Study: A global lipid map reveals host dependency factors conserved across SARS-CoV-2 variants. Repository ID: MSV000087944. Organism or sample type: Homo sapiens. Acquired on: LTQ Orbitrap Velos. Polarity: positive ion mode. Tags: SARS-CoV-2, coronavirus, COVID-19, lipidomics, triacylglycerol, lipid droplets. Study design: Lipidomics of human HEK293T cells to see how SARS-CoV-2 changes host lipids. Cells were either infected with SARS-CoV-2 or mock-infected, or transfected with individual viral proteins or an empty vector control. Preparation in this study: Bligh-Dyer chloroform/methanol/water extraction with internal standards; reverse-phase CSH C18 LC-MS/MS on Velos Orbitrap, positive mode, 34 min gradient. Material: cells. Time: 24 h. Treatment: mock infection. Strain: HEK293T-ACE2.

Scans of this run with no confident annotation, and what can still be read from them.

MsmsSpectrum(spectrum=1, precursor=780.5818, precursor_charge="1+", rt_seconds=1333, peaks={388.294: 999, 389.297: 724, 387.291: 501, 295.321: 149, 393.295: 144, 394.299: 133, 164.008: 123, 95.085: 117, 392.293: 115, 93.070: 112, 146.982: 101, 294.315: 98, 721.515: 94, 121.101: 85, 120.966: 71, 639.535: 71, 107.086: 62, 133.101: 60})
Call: Small ions: 133.101 C10H13+, 107.086 C8H11+, 95.085 C7H11+, 93.070 C7H9+.

MsmsSpectrum(spectrum=2, precursor=702.5439, precursor_charge="1+", rt_seconds=1335, peaks={364.254: 999, 392.280: 411, 339.308: (344, "C25H39+"), 684.515: (203, "C39H73O7P+•"), 311.244: 103, 390.291: 54})
Call: Tentative composition C39H77NO7P+. A better scan would help confirm this. Estimated probability 0.81.

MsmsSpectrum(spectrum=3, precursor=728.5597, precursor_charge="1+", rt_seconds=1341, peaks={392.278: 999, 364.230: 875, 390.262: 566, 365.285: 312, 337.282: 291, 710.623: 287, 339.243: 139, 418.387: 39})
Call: Tentative composition C41H79NO7P+.

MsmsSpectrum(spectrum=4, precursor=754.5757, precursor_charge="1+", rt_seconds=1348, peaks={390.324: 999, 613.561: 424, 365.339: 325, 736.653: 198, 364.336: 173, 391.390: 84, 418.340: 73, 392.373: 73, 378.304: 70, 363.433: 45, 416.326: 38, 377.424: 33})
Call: Tentative composition C43H81NO7P+.

MsmsSpectrum(spectrum=5, precursor=728.5601, precursor_charge="1+", rt_seconds=1349, peaks={364.286: (999, "C22H38NO3+"), 392.286: 496, 365.303: 385, 710.571: 208, 390.274: 184, 337.267: 146, 339.304: (45, "C25H39+")})
Call: Tentative composition C41H79NO7P+. Likely class: Glycerophospholipids. Estimated probability 0.87.

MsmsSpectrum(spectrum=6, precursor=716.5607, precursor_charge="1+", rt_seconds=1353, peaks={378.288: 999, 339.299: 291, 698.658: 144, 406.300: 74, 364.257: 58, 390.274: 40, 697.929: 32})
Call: Tentative composition C40H79NO7P+. A better scan would help confirm this.

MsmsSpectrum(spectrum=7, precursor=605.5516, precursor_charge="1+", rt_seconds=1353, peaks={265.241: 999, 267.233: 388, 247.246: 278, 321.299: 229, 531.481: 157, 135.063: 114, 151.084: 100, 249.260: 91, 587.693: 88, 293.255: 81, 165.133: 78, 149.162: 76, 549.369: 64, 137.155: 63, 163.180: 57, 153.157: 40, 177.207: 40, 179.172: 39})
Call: Tentative composition C39H73O4+. Much of the strong signal is not assigned to this ion.

MsmsSpectrum(spectrum=8, precursor=804.5922, precursor_charge="1+", rt_seconds=1354, peaks={392.280: (999, "C23H38NO4+"), 413.269: 463, 786.531: 154, 184.058: 68, 294.313: 40, 446.370: 35})
Call: Ion formula C47H83NO7P+; adduct and structure open. Likely class: Glycerophospholipids. A better scan would help confirm this. Estimated probability 0.96.

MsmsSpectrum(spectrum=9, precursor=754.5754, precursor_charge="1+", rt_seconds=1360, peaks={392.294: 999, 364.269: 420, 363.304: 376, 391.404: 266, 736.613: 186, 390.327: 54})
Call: Tentative composition C43H81NO7P+. Estimated probability 0.75.

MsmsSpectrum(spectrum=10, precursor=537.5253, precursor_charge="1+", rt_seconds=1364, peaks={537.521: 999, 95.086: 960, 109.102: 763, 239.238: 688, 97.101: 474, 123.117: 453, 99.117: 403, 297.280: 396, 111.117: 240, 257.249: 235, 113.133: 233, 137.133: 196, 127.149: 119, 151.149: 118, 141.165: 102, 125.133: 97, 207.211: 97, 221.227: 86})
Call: Candidate ion formulas, none certain: C35H69O3+ 0.79. If right, neutral C35H68O3, [M+H]+. If C35H69O3+: fragments: 297.280 C19H37O2+, 257.249 C16H33O2+, 239.238 C16H31O+, 221.227 C16H29+, 207.211 C15H27+, 151.149 C11H19+, 141.165 C10H21+, 137.133 C10H17+, 127.149 C9H19+, 125.133 C9H17+, 123.117 C9H15+, 113.133 C8H17+, 111.117 C8H15+, 109.102 C8H13+, 99.117 C7H15+, 97.101 C7H13+, 95.086 C7H11+.

MsmsSpectrum(spectrum=11, precursor=780.5919, precursor_charge="1+", rt_seconds=1365, peaks={390.271: 999, 364.274: 521, 391.342: 386, 417.343: (341, "C30H43N+•"), 762.616: 230, 266.289: 43, 418.336: 40, 639.543: 37})
Call: Tentative composition C45H83NO7P+. Likely class: Glycerophospholipids. Estimated probability 0.82.

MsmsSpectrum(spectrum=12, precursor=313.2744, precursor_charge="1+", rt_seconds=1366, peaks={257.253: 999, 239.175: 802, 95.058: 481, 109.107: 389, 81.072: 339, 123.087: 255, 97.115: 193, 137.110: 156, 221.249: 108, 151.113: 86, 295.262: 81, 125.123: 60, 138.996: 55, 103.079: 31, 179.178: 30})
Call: Tentative composition C19H37O3+. Much of the strong signal is not assigned to this ion.

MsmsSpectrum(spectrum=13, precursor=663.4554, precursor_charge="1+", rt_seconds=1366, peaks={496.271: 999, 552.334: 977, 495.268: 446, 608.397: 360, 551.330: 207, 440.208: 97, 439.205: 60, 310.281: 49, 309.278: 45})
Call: Likely Tris(2,4-di-tert-butylphenyl)phosphate, CC(C)(C)c1ccc(OP(=O)(Oc2ccc(C(C)(C)C)cc2C(C)(C)C)Oc2ccc(C(C)(C)C)cc2C(C)(C)C)c(C(C)(C)C)c1 (C42H63O4P, [M+H]+).

MsmsSpectrum(spectrum=14, precursor=716.5612, precursor_charge="1+", rt_seconds=1370, peaks={378.281: (999, "C26H36NO+"), 392.290: 448, 364.275: 288, 698.626: 281, 339.308: (279, "C25H39+"), 350.237: 144, 325.344: 117, 353.289: 108, 367.288: 65, 697.694: 59, 406.254: 41})
Call: A weak lead: PE 35:0, C40H80NO8P, [M+H-H2O]+. Estimated probability 0.51.

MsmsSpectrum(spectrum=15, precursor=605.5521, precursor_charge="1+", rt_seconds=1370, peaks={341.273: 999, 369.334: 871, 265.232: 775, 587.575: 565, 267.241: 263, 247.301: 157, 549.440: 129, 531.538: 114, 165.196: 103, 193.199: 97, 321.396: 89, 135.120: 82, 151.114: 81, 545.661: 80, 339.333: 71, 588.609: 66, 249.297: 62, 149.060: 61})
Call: Ion formula C39H73O4+; adduct and structure open. A better scan would help confirm this. Much of the strong signal is not assigned to this ion.

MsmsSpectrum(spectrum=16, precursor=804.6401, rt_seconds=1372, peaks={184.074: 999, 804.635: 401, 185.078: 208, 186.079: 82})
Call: Probably PC 37:1, C45H88NO8P, as [M+H]+. The selected precursor is its M+2 isotope peak. Estimated probability 0.71.

MsmsSpectrum(spectrum=17, precursor=570.5483, precursor_charge="1+", rt_seconds=1373, peaks={272.298: (999, "C17H38NO+"), 225.178: 515, 299.275: (322, "C22H35+"), 254.298: 283, 328.352: 131, 135.134: 106, 149.136: 71, 496.715: 57, 172.197: 52, 137.078: 47, 158.160: 44, 121.050: (43, "C4H9O4+"), 207.167: 43, 123.119: 43, 496.111: 38})
Call: Tentative composition C35H72NO4+. Estimated probability 0.82.

MsmsSpectrum(spectrum=18, precursor=537.4886, precursor_charge="1+", rt_seconds=1373, peaks={537.489: (999, "precursor"), 95.086: (352, "C7H11+"), 109.102: (263, "C8H13+"), 123.117: (158, "C9H15+"), 225.222: (156, "C15H29O+"), 239.238: (130, "C16H31O+"), 97.101: (108, "C7H13+"), 137.133: (85, "C10H17+"), 111.117: (64, "C8H15+"), 125.133: (38, "C9H17+"), 151.149: (36, "C11H19+"), 207.211: (24, "C15H27+"), 221.228: (21, "C16H29+"), 211.207: (18, "C14H27O+"), 165.164: (17, "C12H21+"), 99.117: (14, "C7H15+")})
Call: Tentative composition C34H65O4+.

MsmsSpectrum(spectrum=19, precursor=780.5919, precursor_charge="1+", rt_seconds=1378, peaks={392.262: (999, "C26H34NO2+"), 389.288: 493, 762.560: (145, "C45H79O7P+•"), 418.330: 51, 392.882: 32})
Call: A weak lead: PE 40:3, C45H84NO8P, [M+H-H2O]+. Estimated probability 0.57.

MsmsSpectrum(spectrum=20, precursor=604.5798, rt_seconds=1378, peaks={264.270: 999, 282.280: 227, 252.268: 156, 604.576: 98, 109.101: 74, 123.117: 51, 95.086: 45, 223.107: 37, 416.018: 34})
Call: Small ions: 123.117 C9H15+, 109.101 C8H13+. Candidate ion formulas, none certain: C38H74N3O2+ 0.34.

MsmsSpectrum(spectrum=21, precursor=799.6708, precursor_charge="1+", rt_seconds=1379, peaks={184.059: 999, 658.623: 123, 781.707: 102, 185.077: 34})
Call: Ion formula C46H92N2O6P+; adduct and structure open. A better scan would help confirm this.

MsmsSpectrum(spectrum=22, precursor=563.5045, precursor_charge="1+", rt_seconds=1380, peaks={563.505: (999, "precursor"), 95.086: (603, "C7H11+"), 109.102: (392, "C8H13+"), 97.101: (315, "C7H13+"), 121.102: (229, "C9H13+"), 135.117: (228, "C10H15+"), 123.117: (222, "C9H15+"), 111.117: (163, "C8H15+"), 137.133: (140, "C10H17+"), 251.238: (126, "C17H31O+"), 149.133: (106, "C11H17+"), 151.149: (104, "C11H19+"), 239.238: (93, "C16H31O+"), 278.285: 86, 233.227: (77, "C17H29+"), 107.086: (72, "C8H11+"), 93.070: (65, "C7H9+"), 265.254: (61, "C18H33O+")})
Call: Tentative composition C36H67O4+.

MsmsSpectrum(spectrum=23, precursor=565.5674, precursor_charge="1+", rt_seconds=1383, peaks={310.312: (999, "C20H40NO+"), 282.281: (969, "C18H36NO+"), 299.307: (313, "C18H39N2O+"), 327.339: (301, "C20H43N2O+"), 309.328: (212, "C20H41N2+"), 281.297: (199, "C18H37N2+")})
Call: Likely N-[2-(hexadecanoylamino)ethyl]octadecanamide, CCCCCCCCCCCCCCCCCC(=O)NCCNC(=O)CCCCCCCCCCCCCCC or a close isomer (C36H72N2O2, [M+H]+). Estimated probability 0.73.
Possible structures for C36H72N2O2 [M+H]+ (probability): N-[2-(hexadecanoylamino)ethyl]octadecanamide, CCCCCCCCCCCCCCCCCC(=O)NCCNC(=O)CCCCCCCCCCCCCCC (0.73); not listed (0.27)

MsmsSpectrum(spectrum=24, precursor=806.6063, precursor_charge="1+", rt_seconds=1385, peaks={392.262: (999, "C26H34NO2+"), 415.300: 549, 788.623: 172, 665.601: (78, "C42H82O3P+"), 294.248: 47})
Call: Ion formula C47H85NO7P+; adduct and structure open. A better scan would help confirm this. Estimated probability 0.97.

MsmsSpectrum(spectrum=25, precursor=768.5906, precursor_charge="1+", rt_seconds=1385, peaks={405.338: (999, "C26H45O3+"), 391.322: (934, "C25H43O3+"), 95.086: (163, "C7H11+"), 364.262: (160, "C18H39NO4P+"), 378.278: (139, "C19H41NO4P+"), 266.285: (121, "C18H36N+"), 280.301: (102, "C19H38N+"), 109.102: (88, "C8H13+"), 379.322: (85, "C24H43O3+"), 363.291: (79, "C23H39O3+"), 121.102: (67, "C9H13+"), 135.117: (55, "C10H15+"), 107.086: (53, "C8H11+"), 377.307: (53, "C24H41O3+"), 93.070: (53, "C7H9+"), 123.117: (47, "C9H15+"), 184.074: 38, 492.383: 37})
Call: Tentative composition C44H83NO7P+. Likely class: Glycerophospholipids. Estimated probability 0.83.
